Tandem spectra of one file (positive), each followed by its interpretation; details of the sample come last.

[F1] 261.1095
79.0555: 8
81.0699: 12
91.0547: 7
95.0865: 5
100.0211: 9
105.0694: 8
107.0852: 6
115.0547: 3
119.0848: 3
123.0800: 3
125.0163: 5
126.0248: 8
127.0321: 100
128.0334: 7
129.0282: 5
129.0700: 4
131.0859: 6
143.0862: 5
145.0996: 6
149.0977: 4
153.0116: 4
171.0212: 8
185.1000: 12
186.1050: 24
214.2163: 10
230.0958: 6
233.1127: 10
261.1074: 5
Ion formula probably C13H18NaO4+. This spectrum alone may not be enough to confirm it. Much of the strong signal is not assigned to this ion. RT = 5.0 min

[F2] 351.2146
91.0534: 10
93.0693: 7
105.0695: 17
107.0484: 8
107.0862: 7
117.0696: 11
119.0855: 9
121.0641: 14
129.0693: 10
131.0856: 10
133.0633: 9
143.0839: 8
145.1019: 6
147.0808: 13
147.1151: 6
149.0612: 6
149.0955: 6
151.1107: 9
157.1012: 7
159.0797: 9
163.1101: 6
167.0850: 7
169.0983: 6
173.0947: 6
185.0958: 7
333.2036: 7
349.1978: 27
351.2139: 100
Neutral losses: H2O to 333.2036. Small ions: 157.1012 C12H13+, 131.0856 C10H11+, 129.0693 C10H9+, 119.0855 C9H11+, 117.0696 C9H9+, 105.0695 C8H9+, 93.0693 C7H9+. RT = 5.1 min

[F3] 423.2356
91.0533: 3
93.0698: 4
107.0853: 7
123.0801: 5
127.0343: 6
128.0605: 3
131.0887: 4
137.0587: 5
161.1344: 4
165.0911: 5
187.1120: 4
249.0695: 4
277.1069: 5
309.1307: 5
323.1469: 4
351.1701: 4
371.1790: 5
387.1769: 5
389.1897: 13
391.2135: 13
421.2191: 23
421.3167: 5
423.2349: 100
Ion formula probably C21H36NaO7+. This scan alone may not settle the call. RT = 5.2 min

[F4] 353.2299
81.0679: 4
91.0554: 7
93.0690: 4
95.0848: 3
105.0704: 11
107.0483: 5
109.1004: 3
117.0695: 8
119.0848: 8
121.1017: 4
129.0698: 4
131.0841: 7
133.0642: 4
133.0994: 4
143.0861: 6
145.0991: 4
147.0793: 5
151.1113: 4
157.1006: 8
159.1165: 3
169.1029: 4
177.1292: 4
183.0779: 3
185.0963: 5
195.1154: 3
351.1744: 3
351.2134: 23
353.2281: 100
Small ions: 159.1165 C12H15+, 157.1006 C12H13+, 151.1113 C10H15O+, 129.0698 C10H9+, 121.1017 C9H13+, 119.0848 C9H11+, 117.0695 C9H9+, 109.1004 C8H13+, 105.0704 C8H9+, 95.0848 C7H11+. RT = 5.3 min

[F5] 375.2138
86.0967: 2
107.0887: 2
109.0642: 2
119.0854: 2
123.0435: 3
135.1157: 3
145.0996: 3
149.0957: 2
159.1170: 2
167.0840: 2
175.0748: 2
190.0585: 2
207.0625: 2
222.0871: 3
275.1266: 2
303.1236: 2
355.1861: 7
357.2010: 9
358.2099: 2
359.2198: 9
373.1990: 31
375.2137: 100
Likely formula C20H32O5 ([M+Na]+, ion C20H32NaO5+). RT = 5.3 min

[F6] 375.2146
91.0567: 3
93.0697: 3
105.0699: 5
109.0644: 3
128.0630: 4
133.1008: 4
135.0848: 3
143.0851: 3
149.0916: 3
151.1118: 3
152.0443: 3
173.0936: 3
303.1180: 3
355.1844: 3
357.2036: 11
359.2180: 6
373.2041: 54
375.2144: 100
Likely formula C20H32O5 ([M+Na]+, ion C20H32NaO5+). RT = 5.3 min

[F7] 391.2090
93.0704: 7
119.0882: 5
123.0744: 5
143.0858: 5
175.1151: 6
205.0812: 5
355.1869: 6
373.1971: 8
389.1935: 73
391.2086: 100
The ion is C20H32NaO6+. RT = 5.4 min

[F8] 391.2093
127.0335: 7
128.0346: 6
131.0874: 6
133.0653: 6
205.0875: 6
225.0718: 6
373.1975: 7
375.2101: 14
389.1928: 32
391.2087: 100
The ion is C20H32NaO6+. This scan alone may not settle the call. RT = 5.4 min

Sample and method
Sample origin: Macrocystis
Instrument: maXis
Study design: Untargeted LC-MS/MS profiling of extracts from different seaweed species collected in Hawaii. The design compares species; there are no interventions.
Preparation in this study: 50% methanol/water extracts of dried seaweed; LC-MS/MS on a Bruker maXis qTOF.
Material: seaweed thallus
Extract: 50% methanol/water
Study: Macroalgae samples from Kona, HI
